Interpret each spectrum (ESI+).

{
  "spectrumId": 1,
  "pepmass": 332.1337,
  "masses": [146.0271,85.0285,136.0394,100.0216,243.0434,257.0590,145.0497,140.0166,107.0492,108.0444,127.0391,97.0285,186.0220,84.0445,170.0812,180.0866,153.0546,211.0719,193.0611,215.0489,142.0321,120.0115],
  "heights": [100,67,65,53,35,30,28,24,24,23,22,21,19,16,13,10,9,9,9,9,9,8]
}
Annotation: Tentative composition C14H22NO8+. It comes off at 458 s.
Peaks: m/z 180.0866 C6H14NO5+ loss of C8H8O3; m/z 170.0812 C8H12NO3+ loss of C6H10O5; m/z 153.0546 C8H9O3+ loss of C6H13NO5; m/z 145.0497 C6H9O4+ loss of C8H13NO4; m/z 127.0391 C6H7O3+; m/z 107.0492 C7H7O+; m/z 97.0285 C5H5O2+; m/z 85.0285 C4H5O2+

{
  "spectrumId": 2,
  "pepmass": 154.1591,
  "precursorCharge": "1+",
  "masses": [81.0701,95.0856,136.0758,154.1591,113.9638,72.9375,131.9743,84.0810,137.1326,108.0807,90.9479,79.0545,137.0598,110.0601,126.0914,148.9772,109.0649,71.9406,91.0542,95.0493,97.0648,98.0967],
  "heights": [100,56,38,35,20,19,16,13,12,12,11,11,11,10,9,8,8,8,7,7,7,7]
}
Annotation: Tentative composition C10H20N+. This spectrum alone may not be enough to confirm it. It comes off at 461 s.
Peaks: m/z 154.1591 C10H20N+ (precursor); m/z 137.1326 C10H17+ loss of NH3; m/z 98.0967 C6H12N+ loss of C4H8; m/z 95.0856 C7H11+ loss of C3H9N; m/z 84.0810 C5H10N+ loss of C5H10; m/z 81.0701 C6H9+ loss of C4H11N; m/z 79.0545 C6H7+ loss of C4H13N

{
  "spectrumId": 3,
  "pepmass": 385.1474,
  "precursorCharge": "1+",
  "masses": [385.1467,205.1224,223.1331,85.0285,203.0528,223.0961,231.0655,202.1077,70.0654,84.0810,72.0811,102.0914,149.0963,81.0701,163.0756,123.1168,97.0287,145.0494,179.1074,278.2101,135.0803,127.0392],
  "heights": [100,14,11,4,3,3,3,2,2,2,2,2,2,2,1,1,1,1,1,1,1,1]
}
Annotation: Small ions: 149.0963 C10H13O+, 135.0803 C9H11O+, 127.0392 C6H7O3+, 123.1168 C9H15+, 102.0914 C5H12NO+, 97.0287 C5H5O2+, 85.0285 C4H5O2+, 84.0810 C5H10N+, 81.0701 C6H9+, 72.0811 C4H10N+, 70.0654 C4H8N+. No formula scored well. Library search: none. It comes off at 465 s.

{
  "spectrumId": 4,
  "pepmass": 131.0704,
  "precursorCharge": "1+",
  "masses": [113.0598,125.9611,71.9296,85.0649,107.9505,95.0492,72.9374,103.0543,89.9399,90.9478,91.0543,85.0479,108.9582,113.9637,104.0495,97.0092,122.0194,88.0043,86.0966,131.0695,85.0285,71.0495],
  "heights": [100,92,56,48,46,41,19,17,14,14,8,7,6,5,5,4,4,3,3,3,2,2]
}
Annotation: Likely formula C6H10O3 ([M+H]+, ion C6H11O3+). Some main peaks are unassigned, so the spectrum may be mixed. It comes off at 465 s.

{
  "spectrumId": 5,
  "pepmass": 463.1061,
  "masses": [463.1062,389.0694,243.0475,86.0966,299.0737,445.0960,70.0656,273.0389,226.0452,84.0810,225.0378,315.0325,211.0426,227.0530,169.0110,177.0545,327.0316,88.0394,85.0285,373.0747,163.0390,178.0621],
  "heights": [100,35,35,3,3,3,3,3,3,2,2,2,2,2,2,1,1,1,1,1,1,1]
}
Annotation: Tentative composition C16H24NaO14+. It comes off at 472 s.
Peaks: m/z 463.1062 C16H24NaO14+ (precursor); m/z 445.0960 C16H22NaO13+ loss of H2O; m/z 389.0694 C13H18NaO12+ loss of C3H6O2; m/z 315.0325 C10H12NaO10+ loss of C6H12O4; m/z 299.0737 C11H16NaO8+ loss of C5H8O6; m/z 273.0389 C14H9O6+ loss of C2H15NaO8; m/z 243.0475 C8H12NaO7+; m/z 227.0530 C8H12NaO6+; m/z 225.0378 C8H10NaO6+; m/z 169.0110 C5H6NaO5+

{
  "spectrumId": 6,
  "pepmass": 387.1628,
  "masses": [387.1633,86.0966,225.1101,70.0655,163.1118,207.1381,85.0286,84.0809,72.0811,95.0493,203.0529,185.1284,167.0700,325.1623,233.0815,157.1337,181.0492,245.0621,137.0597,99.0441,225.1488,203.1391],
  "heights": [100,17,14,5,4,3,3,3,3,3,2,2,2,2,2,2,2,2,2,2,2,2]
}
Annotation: Losses from the precursor: C6H10O5 to 225.1101. Small ions: 163.1118 C11H15O+, 157.1337 C8H17N2O+, 99.0441 C5H7O2+, 95.0493 C6H7O+, 86.0966 C5H12N+, 85.0286 C4H5O2+, 84.0809 C5H10N+, 72.0811 C4H10N+, 70.0655 C4H8N+. Ranked ion formulas (unconfirmed): C14H23N6O7+ 0.36. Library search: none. It comes off at 479 s.

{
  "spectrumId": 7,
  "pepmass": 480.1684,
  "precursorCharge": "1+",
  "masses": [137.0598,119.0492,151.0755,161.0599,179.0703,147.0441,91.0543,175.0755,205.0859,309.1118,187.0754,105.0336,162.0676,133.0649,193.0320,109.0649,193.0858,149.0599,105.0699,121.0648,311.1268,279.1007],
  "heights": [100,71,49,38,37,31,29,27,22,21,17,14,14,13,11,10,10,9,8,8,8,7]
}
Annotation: Tentative composition C23H30NO8S+. It comes off at 496 s.
Peaks: m/z 311.1268 C19H19O4+ loss of C4H11NO4S; m/z 309.1118 C19H17O4+ loss of C4H13NO4S; m/z 279.1007 C18H15O3+; m/z 205.0859 C12H13O3+; m/z 193.0858 C11H13O3+; m/z 193.0320 C10H9O2S+; m/z 187.0754 C12H11O2+; m/z 179.0703 C10H11O3+; m/z 175.0755 C11H11O2+; m/z 162.0676 C10H10O2+•; m/z 161.0599 C10H9O2+; m/z 151.0755 C9H11O2+; m/z 149.0599 C9H9O2+; m/z 147.0441 C9H7O2+; m/z 137.0598 C8H9O2+; m/z 133.0649 C9H9O+; m/z 121.0648 C8H9O+; m/z 119.0492 C8H7O+; m/z 109.0649 C7H9O+; m/z 105.0699 C8H9+; m/z 105.0336 C7H5O+; m/z 91.0543 C7H7+

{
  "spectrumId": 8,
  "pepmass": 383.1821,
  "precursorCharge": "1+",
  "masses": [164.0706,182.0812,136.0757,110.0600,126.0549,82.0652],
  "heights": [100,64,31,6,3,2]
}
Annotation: Small ions: 136.0757 C8H10NO+, 110.0600 C6H8NO+. Ranked ion formulas (unconfirmed): C18H27N2O7+ 0.35. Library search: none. It comes off at 498 s.

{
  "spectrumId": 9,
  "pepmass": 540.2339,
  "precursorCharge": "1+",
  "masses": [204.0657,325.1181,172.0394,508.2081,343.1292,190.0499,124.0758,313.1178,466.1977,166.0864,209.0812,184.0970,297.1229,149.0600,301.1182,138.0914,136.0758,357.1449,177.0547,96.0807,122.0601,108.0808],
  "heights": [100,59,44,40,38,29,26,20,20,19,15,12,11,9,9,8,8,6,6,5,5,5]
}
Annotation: Tentative composition C28H34N3O8+. It comes off at 505 s.
Peaks: m/z 508.2081 C27H30N3O7+ loss of CH4O; m/z 466.1977 C25H28N3O6+ loss of C3H6O2; m/z 357.1449 C19H21N2O5+ loss of C9H13NO3; m/z 343.1292 C18H19N2O5+ loss of C10H15NO3; m/z 325.1181 C18H17N2O4+; m/z 313.1178 C17H17N2O4+; m/z 301.1182 C16H17N2O4+; m/z 297.1229 C17H17N2O3+; m/z 209.0812 C11H13O4+; m/z 204.0657 C11H10NO3+; m/z 190.0499 C10H8NO3+; m/z 184.0970 C9H14NO3+; m/z 177.0547 C10H9O3+; m/z 172.0394 C10H6NO2+; m/z 166.0864 C9H12NO2+; m/z 149.0600 C9H9O2+; m/z 138.0914 C8H12NO+; m/z 136.0758 C8H10NO+; m/z 124.0758 C7H10NO+; m/z 122.0601 C7H8NO+; m/z 108.0808 C7H10N+; m/z 96.0807 C6H10N+

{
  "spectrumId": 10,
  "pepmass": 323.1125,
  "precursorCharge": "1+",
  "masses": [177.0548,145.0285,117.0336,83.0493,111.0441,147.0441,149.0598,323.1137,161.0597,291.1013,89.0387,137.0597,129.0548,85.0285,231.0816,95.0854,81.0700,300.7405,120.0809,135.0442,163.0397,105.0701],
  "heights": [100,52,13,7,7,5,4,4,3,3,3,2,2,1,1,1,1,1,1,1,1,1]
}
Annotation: [M+H-H2O]+ of C16H20O8; a weak lead is COc1cc(C=CC(=O)OC2C(C)OC(O)C(O)C2O)ccc1O or something close to it. Likely class: Cinnamic acids and derivatives. It comes off at 549 s.
Peaks: m/z 323.1137 C16H19O7+ (precursor); m/z 177.0548 C10H9O3+ loss of C6H10O4; m/z 149.0598 C9H9O2+ loss of C7H10O5; m/z 147.0441 C9H7O2+ loss of C7H12O5; m/z 145.0285 C9H5O2+ loss of C7H14O5; m/z 117.0336 C8H5O+; m/z 111.0441 C6H7O2+; m/z 83.0493 C5H7O+
Structure candidates for C16H20O8 [M+H-H2O]+, most likely first: 0.23 COc1cc(C=CC(=O)OC2C(C)OC(O)C(O)C2O)ccc1O; 0.06 COc1cc(C=CC(=O)OC2C(O)C(C)OC(O)C2O)ccc1O; 0.06 COc1cc(C=CC(=O)OC2C(O)OC(C)C(O)C2O)ccc1O; 0.65 not listed

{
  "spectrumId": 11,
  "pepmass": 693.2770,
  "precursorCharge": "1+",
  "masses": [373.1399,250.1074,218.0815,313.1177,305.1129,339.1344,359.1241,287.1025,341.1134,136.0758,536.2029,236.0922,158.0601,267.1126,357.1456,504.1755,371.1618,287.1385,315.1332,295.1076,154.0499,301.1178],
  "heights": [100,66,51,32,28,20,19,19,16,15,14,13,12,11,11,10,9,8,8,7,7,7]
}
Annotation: Tentative composition C35H41N4O11+. This scan alone may not settle the call. It comes off at 552 s.
Peaks: m/z 536.2029 C28H30N3O8+ loss of C7H11NO3; m/z 504.1755 C27H26N3O7+ loss of C8H15NO4; m/z 373.1399 C19H21N2O6+; m/z 371.1618 C20H23N2O5+; m/z 359.1241 C18H19N2O6+; m/z 357.1456 C19H21N2O5+; m/z 341.1134 C18H17N2O5+; m/z 339.1344 C19H19N2O4+; m/z 315.1332 C17H19N2O4+; m/z 313.1177 C17H17N2O4+; m/z 305.1129 C15H17N2O5+; m/z 301.1178 C16H17N2O4+; m/z 295.1076 C17H15N2O3+; m/z 287.1385 C16H19N2O3+; m/z 287.1025 C15H15N2O4+; m/z 267.1126 C16H15N2O2+; m/z 250.1074 C13H16NO4+; m/z 236.0922 C12H14NO4+; m/z 218.0815 C12H12NO3+; m/z 158.0601 C10H8NO+; m/z 154.0499 C7H8NO3+; m/z 136.0758 C8H10NO+

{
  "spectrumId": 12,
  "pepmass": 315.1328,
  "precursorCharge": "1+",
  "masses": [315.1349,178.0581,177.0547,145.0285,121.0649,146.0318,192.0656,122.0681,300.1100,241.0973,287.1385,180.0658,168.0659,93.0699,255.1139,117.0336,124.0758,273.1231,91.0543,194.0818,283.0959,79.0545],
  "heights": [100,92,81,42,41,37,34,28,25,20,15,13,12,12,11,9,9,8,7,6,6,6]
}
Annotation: Losses from the precursor: CO to 287.1385. Small ions: 168.0659 C8H10NO3+, 124.0758 C7H10NO+, 121.0649 C8H9O+, 93.0699 C7H9+, 91.0543 C7H7+, 79.0545 C6H7+. No formula scored well. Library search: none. It comes off at 558 s.

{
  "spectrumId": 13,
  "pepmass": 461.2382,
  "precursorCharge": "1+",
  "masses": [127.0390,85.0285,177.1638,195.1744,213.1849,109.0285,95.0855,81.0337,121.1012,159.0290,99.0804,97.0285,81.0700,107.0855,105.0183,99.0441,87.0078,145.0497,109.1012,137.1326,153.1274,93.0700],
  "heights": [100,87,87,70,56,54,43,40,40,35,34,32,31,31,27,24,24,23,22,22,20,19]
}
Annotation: Likely formula C22H36O10 ([M+H]+, ion C22H37O10+). It comes off at 579 s.
Peaks: m/z 213.1849 C13H25O2+; m/z 195.1744 C13H23O+; m/z 177.1638 C13H21+; m/z 159.0290 C6H7O5+; m/z 153.1274 C10H17O+; m/z 145.0497 C6H9O4+; m/z 137.1326 C10H17+; m/z 127.0390 C6H7O3+; m/z 121.1012 C9H13+; m/z 109.1012 C8H13+; m/z 109.0285 C6H5O2+; m/z 107.0855 C8H11+; m/z 105.0183 C3H5O4+; m/z 99.0804 C6H11O+; m/z 99.0441 C5H7O2+; m/z 97.0285 C5H5O2+; m/z 95.0855 C7H11+; m/z 93.0700 C7H9+; m/z 87.0078 C3H3O3+; m/z 85.0285 C4H5O2+; m/z 81.0700 C6H9+; m/z 81.0337 C5H5O+

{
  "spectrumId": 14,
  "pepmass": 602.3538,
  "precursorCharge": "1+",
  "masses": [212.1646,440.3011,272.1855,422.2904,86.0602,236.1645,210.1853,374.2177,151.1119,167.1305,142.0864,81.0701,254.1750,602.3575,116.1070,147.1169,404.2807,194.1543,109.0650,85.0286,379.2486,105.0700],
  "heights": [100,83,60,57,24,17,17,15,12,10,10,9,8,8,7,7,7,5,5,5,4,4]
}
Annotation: Tentative composition C30H52NO11+. It comes off at 592 s.
Peaks: m/z 602.3575 C30H52NO11+ (precursor); m/z 440.3011 C24H42NO6+ loss of C6H10O5; m/z 422.2904 C24H40NO5+ loss of C6H12O6; m/z 404.2807 C24H38NO4+ loss of C6H14O7; m/z 379.2486 C22H35O5+; m/z 374.2177 C18H32NO7+; m/z 272.1855 C14H26NO4+; m/z 254.1750 C14H24NO3+; m/z 236.1645 C14H22NO2+; m/z 212.1646 C12H22NO2+; m/z 210.1853 C13H24NO+; m/z 194.1543 C12H20NO+; m/z 151.1119 C10H15O+; m/z 147.1169 C11H15+; m/z 142.0864 C7H12NO2+; m/z 116.1070 C6H14NO+; m/z 109.0650 C7H9O+; m/z 105.0700 C8H9+; m/z 86.0602 C4H8NO+; m/z 85.0286 C4H5O2+; m/z 81.0701 C6H9+

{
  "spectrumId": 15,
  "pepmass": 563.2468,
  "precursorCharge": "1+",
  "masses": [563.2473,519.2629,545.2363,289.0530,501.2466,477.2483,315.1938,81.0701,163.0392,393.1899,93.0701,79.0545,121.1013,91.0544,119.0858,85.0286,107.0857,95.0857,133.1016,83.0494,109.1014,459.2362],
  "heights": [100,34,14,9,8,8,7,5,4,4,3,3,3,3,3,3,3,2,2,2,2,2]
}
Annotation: Likely formula C27H40O11 ([M+Na]+, ion C27H40NaO11+). It comes off at 606 s.
Peaks: m/z 563.2473 C27H40NaO11+ (precursor); m/z 545.2363 C27H38NaO10+ loss of H2O; m/z 501.2466 C26H38NaO8+ loss of CH2O3; m/z 477.2483 C26H37O8+ loss of CH3NaO3; m/z 315.1938 C18H28NaO3+; m/z 289.0530 C9H14NaO9+; m/z 163.0392 C9H7O3+; m/z 133.1016 C10H13+; m/z 121.1013 C9H13+; m/z 119.0858 C9H11+; m/z 109.1014 C8H13+; m/z 107.0857 C8H11+; m/z 95.0857 C7H11+; m/z 93.0701 C7H9+; m/z 91.0544 C7H7+; m/z 85.0286 C4H5O2+; m/z 83.0494 C5H7O+; m/z 81.0701 C6H9+; m/z 79.0545 C6H7+

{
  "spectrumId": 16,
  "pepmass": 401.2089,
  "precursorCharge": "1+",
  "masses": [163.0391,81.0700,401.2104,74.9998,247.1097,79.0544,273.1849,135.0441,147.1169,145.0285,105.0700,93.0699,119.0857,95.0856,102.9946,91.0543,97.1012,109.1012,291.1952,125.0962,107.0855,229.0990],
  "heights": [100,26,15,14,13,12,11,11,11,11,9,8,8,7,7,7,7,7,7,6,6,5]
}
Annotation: Small ions: 147.1169 C11H15+, 125.0962 C8H13O+, 119.0857 C9H11+, 109.1012 C8H13+, 107.0855 C8H11+, 105.0700 C8H9+, 97.1012 C7H13+, 95.0856 C7H11+, 93.0699 C7H9+, 91.0543 C7H7+, 81.0700 C6H9+, 79.0544 C6H7+. Ranked ion formulas (unconfirmed): C20H34O6P+ 0.34. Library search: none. It comes off at 640 s.

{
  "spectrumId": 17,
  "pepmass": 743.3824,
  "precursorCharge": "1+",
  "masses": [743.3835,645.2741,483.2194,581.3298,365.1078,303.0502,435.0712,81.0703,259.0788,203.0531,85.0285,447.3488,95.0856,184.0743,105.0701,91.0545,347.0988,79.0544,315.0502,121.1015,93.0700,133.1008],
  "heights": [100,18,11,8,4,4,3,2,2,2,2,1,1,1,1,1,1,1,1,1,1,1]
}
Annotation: Losses from the precursor: C6H10O5 to 581.3298. Small ions: 105.0701 C8H9+, 95.0856 C7H11+, 85.0285 C4H5O2+, 81.0703 C6H9+. Ranked ion formulas (unconfirmed): C35H60NaO15+ 0.23. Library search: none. It comes off at 653 s.

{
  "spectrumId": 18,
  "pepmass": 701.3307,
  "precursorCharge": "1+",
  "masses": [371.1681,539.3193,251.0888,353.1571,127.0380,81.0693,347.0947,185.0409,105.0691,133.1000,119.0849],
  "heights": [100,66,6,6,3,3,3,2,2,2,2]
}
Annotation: Ranked ion formulas (unconfirmed): C40H44F3N4O4+ 0.55; C43H43F2N4O3+ 0.36. Top candidate: [M+H]+ of C40H43F3N4O4. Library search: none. It comes off at 705 s.

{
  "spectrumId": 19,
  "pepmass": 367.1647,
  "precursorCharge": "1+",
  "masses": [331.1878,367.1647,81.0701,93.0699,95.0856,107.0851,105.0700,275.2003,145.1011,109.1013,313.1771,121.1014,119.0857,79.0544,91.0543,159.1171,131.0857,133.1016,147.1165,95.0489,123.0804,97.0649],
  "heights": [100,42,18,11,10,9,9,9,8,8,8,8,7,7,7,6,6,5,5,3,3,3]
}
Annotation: Losses from the precursor: HCl to 331.1878. Small ions: 159.1171 C12H15+, 145.1011 C11H13+, 133.1016 C10H13+, 131.0857 C10H11+, 121.1014 C9H13+, 119.0857 C9H11+, 109.1013 C8H13+, 107.0851 C8H11+, 105.0700 C8H9+, 95.0856 C7H11+, 93.0699 C7H9+, 91.0543 C7H7+, 81.0701 C6H9+, 79.0544 C6H7+. No formula scored well. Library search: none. It comes off at 712 s.

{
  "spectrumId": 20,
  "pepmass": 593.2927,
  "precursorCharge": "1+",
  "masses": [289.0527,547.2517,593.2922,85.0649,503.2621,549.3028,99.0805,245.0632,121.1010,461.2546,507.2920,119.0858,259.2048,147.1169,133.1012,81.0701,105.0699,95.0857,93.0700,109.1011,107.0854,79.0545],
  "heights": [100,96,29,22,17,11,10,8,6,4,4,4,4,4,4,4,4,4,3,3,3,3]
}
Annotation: Tentative composition C29H46NaO11+. It comes off at 714 s.
Peaks: m/z 593.2922 C29H46NaO11+ (precursor); m/z 549.3028 C28H46NaO9+ loss of CO2; m/z 547.2517 C27H40NaO10+ loss of C2H6O; m/z 461.2546 C26H37O7+ loss of C3H9NaO4; m/z 289.0527 C9H14NaO9+; m/z 245.0632 C8H14NaO7+; m/z 121.1010 C9H13+; m/z 99.0805 C6H11O+; m/z 85.0649 C5H9O+

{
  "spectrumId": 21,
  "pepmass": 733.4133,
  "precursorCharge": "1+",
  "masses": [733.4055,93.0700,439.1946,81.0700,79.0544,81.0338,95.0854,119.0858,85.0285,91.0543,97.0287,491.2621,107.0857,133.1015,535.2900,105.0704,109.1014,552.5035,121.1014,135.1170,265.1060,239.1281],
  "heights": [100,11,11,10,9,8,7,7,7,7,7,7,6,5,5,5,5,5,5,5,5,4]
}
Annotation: Small ions: 135.1170 C10H15+, 133.1015 C10H13+, 121.1014 C9H13+, 119.0858 C9H11+, 109.1014 C8H13+, 107.0857 C8H11+, 105.0704 C8H9+, 97.0287 C5H5O2+, 95.0854 C7H11+, 93.0700 C7H9+, 91.0543 C7H7+, 85.0285 C4H5O2+, 81.0700 C6H9+, 81.0338 C5H5O+, 79.0544 C6H7+. Ranked ion formulas (unconfirmed): C38H62NaO12+ 0.23. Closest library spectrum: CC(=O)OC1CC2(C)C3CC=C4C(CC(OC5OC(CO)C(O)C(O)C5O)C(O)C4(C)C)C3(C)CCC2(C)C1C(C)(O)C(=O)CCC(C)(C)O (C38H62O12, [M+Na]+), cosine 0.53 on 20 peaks; too weak to name it. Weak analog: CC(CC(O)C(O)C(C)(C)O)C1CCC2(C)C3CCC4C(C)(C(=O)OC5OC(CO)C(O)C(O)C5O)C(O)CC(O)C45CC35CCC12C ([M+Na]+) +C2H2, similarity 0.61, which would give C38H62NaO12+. It comes off at 720 s.

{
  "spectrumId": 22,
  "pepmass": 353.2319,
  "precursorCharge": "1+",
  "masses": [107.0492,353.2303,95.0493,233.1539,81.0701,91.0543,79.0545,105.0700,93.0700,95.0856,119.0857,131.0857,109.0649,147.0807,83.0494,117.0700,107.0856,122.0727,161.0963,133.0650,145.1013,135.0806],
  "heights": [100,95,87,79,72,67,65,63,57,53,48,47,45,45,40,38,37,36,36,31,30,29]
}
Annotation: Ranked ion formulas (unconfirmed): C20H33O5+ 0.90. Under C20H33O5+: fragment formulas: 233.1539 C15H21O2+, 161.0963 C11H13O+, 147.0807 C10H11O+, 145.1013 C11H13+, 135.0806 C9H11O+, 133.0650 C9H9O+, 131.0857 C10H11+, 119.0857 C9H11+, 117.0700 C9H9+, 109.0649 C7H9O+, 107.0856 C8H11+, 107.0492 C7H7O+, 105.0700 C8H9+, 95.0856 C7H11+, 95.0493 C6H7O+, 93.0700 C7H9+, 91.0543 C7H7+, 83.0494 C5H7O+, 81.0701 C6H9+, 79.0545 C6H7+. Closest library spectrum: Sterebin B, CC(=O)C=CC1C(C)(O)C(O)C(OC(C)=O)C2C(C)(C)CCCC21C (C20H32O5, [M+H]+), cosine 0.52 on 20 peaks; too weak to name it. It comes off at 737 s.

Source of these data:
Sample origin: Solanum lycopersicum
Mass spectrometer: Q Exactive
Material: Seedling
Method: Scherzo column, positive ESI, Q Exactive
Extract: methanol-water (1:1)
Time: 2 days post planting
Dataset: Tomato Endophyte Positive Mode
Keywords: Tomato, Endophyte
Repository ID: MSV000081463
